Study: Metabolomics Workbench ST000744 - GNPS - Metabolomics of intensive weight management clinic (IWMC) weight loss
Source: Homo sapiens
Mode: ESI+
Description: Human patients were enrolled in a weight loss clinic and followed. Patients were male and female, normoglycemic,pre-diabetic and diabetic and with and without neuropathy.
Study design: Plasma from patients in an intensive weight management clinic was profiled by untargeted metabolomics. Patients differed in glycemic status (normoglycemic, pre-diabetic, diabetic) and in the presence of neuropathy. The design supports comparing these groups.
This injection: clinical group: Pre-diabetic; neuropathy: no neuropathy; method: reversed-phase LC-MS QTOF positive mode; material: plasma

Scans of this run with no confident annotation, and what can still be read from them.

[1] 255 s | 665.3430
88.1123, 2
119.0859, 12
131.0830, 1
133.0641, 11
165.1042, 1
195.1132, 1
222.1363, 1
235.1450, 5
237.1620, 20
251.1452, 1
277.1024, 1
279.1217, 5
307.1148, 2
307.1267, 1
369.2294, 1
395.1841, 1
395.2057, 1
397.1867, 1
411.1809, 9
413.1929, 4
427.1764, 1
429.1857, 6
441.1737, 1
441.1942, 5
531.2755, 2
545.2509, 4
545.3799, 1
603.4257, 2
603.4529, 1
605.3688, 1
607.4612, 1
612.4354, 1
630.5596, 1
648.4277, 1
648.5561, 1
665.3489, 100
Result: Small ions: 119.0859 C9H11+, 88.1123 C5H14N+.

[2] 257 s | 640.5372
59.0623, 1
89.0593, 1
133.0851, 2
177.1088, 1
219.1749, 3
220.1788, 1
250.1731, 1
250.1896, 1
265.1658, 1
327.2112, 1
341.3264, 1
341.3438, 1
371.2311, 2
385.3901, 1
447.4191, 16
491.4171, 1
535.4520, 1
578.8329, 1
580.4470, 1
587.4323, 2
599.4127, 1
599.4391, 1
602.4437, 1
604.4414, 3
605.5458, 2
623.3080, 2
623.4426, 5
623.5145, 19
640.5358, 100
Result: Tentative composition C34H74NO9+. This spectrum alone may not be enough to confirm it.

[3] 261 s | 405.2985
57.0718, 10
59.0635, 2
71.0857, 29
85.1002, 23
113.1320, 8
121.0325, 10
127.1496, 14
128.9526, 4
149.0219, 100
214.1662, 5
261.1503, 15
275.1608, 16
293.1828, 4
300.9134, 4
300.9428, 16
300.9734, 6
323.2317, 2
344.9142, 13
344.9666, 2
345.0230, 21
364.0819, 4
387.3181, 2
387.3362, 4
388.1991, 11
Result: Small ions: 113.1320 C8H17+, 85.1002 C6H13+, 71.0857 C5H11+.

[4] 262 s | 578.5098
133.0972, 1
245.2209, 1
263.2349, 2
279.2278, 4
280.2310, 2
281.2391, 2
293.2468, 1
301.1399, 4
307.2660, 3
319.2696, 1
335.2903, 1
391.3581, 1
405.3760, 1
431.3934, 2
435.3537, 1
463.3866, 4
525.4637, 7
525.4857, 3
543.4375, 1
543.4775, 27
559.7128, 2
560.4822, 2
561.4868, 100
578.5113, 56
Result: C36H68NO4+; most likely C36H64O4 as [M+NH4]+. No structure assigned. Confidence 0.86.
Possible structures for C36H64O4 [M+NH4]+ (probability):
CCCCCCC1C=CC(CCCCCCCC(=O)O)C(C=CCCCCCCCC(=O)O)C1CCCCCC 0.30
CCCCCC=CCC1C(CCCCCC)C=CC(CCCCCCCC(=O)O)C1CCCCCCCC(=O)O 0.13
CCCCCC1C=CC(CCCCCCCCC(=O)O)C(C=CCCCCCCCCC(=O)O)C1CCCCC 0.09
other 0.48
Fragment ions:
525.4637 = C36H61O2+ (loss of 2 H2O + NH3)
543.4775 = C36H63O3+ (loss of H2O + NH3)
561.4868 = C36H65O4+ (loss of NH3)
578.5113 = precursor

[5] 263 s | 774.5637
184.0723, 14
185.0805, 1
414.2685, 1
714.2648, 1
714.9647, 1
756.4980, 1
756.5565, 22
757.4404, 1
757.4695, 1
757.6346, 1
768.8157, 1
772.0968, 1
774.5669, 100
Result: Probably PC 34:2;O, C42H80NO9P, as [M+H]+. Confidence 0.73.
Fragment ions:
184.0723 = C5H15NO4P+
185.0805 = C9H13O4+
756.5565 = C42H79NO8P+ (loss of H2O)
774.5669 = precursor

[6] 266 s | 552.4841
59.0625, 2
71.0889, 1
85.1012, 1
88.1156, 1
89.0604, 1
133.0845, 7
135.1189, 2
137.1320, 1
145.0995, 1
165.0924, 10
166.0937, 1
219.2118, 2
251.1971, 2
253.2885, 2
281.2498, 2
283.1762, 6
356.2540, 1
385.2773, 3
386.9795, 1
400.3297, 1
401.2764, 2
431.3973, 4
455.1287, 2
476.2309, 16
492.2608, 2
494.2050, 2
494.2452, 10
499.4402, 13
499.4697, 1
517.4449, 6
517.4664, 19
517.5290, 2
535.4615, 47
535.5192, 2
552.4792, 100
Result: Ion formula C30H66NO7+; adduct and structure open. A better scan would help confirm this.

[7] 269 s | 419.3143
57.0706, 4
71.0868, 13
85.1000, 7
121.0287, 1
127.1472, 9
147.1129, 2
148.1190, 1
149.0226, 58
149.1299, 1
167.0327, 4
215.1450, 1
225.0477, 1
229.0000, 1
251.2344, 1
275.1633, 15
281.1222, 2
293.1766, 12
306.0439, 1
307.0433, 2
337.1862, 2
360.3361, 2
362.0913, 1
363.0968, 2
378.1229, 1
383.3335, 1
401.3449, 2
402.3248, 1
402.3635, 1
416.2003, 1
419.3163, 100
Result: C26H43O4+; most likely C26H42O4 as [M+H]+. No structure assigned. A better scan would help confirm this. Confidence 0.78.
Possible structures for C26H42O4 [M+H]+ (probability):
Diisononyl phthalate, CC(C)CCCCCCOC(=O)c1ccccc1C(=O)OCCCCCCC(C)C 0.06
Bis(3,5,5-trimethylhexyl) phthalate, CC(CCOC(=O)c1ccccc1C(=O)OCCC(C)CC(C)(C)C)CC(C)(C)C 0.04
bis(4,6-dimethylheptyl) benzene-1,2-dicarboxylate, CC(C)CC(C)CCCOC(=O)c1ccccc1C(=O)OCCCC(C)CC(C)C 0.04
bis(4,5-dimethylheptyl) benzene-1,2-dicarboxylate, CCC(C)C(C)CCCOC(=O)c1ccccc1C(=O)OCCCC(C)C(C)CC 0.03
other 0.83
Fragment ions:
57.0706 = C4H9+
127.1472 = C9H19+
149.0226 = C8H5O3+
275.1633 = C17H23O3+ (loss of C9H20O)
419.3163 = precursor

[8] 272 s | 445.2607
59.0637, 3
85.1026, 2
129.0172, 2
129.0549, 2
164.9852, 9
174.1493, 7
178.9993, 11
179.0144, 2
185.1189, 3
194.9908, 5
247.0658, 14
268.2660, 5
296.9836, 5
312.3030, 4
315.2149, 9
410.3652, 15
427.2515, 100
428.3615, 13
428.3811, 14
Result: Neutral losses: H2O to 427.2515. Small ions: 174.1493 C9H20NO2+.

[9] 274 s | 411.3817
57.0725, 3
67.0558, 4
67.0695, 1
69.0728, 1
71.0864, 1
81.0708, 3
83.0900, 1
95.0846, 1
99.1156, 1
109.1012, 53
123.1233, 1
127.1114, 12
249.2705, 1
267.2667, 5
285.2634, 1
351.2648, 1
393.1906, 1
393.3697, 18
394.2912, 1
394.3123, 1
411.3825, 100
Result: Tentative composition C26H51O3+. A better scan would help confirm this. Confidence 0.88.
Fragment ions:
81.0708 = C6H9+
109.1012 = C8H13+
127.1114 = C8H15O+
267.2667 = C18H35O+ (loss of C8H16O2)
411.3825 = precursor

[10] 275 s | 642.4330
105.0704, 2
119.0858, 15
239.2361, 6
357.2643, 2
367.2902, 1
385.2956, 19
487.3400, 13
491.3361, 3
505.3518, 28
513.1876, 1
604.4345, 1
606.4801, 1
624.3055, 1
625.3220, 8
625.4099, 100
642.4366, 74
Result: Neutral losses: NH3 to 625.4099. Ranked ion formulas (unconfirmed): C38H60NO7+ 0.55. Under C38H60NO7+: fragment formulas: 625.4099 C38H57O7+, 505.3518 C30H49O6+, 487.3400 C30H47O5+, 385.2956 C22H41O5+, 239.2361 C16H31O+, 119.0858 C9H11+.

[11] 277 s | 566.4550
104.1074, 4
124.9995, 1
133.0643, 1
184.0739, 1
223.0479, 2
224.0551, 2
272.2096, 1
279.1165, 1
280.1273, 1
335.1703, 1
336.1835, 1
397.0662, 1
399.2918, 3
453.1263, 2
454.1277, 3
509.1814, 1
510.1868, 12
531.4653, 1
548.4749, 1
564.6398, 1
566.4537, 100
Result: Tentative composition C30H65NO6P+.

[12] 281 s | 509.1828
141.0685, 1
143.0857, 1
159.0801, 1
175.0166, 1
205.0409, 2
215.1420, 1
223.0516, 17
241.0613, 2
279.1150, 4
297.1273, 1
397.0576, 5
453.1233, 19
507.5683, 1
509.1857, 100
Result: Likely metal adduct ion. Confidence 0.66.

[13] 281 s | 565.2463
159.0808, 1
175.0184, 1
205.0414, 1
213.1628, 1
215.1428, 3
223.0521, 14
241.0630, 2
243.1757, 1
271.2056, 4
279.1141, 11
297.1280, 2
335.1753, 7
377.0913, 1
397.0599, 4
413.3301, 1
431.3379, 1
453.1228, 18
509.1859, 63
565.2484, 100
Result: Tentative composition C29H43O7P2+. Confidence 0.58.
Fragment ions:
215.1428 = C15H19O+
223.0521 = C11H12O3P+
271.2056 = C19H27O+
279.1141 = C15H20O3P+
397.0599 = C17H19O7P2+ (loss of C12H24)
453.1228 = C21H27O7P2+ (loss of C8H16)
509.1859 = C25H35O7P2+ (loss of C4H8)
565.2484 = precursor

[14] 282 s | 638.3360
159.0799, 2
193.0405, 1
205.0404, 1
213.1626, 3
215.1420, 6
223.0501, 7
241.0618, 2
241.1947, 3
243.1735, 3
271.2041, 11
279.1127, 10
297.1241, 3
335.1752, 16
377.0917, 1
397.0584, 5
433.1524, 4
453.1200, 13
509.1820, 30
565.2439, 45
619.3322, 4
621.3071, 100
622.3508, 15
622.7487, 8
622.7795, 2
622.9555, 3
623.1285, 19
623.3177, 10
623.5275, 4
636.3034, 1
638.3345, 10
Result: Tentative composition C33H54NO7P2+. Confidence 0.59.
Possible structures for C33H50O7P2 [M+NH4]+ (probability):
CC(C)(C)c1ccc(OP2OCC3(CO2)COP(=O)(Oc2ccc(C(C)(C)C)cc2C(C)(C)C)OC3)c(C(C)(C)C)c1 0.39
other 0.61
Fragment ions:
215.1420 = C15H19O+
223.0501 = C4H17O6P2+
271.2041 = C19H27O+
397.0584 = C17H19O7P2+
453.1200 = C21H27O7P2+ (loss of C12H27N)
509.1820 = C25H35O7P2+ (loss of C8H19N)
621.3071 = C33H51O7P2+ (loss of NH3)
638.3345 = precursor

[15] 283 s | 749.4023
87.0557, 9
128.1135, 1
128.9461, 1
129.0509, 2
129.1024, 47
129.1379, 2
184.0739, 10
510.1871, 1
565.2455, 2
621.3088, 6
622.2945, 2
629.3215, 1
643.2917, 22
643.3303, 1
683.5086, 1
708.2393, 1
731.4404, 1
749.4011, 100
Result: Small ions: 129.1379 C7H17N2+, 129.1024 C6H13N2O+, 87.0557 C3H7N2O+.

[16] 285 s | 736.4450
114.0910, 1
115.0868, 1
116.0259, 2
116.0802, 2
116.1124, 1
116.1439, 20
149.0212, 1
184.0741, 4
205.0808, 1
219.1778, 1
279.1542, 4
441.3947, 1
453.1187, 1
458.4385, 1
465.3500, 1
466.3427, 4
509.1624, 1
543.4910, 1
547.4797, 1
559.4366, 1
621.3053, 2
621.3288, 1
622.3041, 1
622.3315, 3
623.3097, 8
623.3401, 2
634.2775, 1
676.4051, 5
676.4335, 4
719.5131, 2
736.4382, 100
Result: Small ions: 116.1439 C7H18N+, 115.0868 C5H11N2O+.
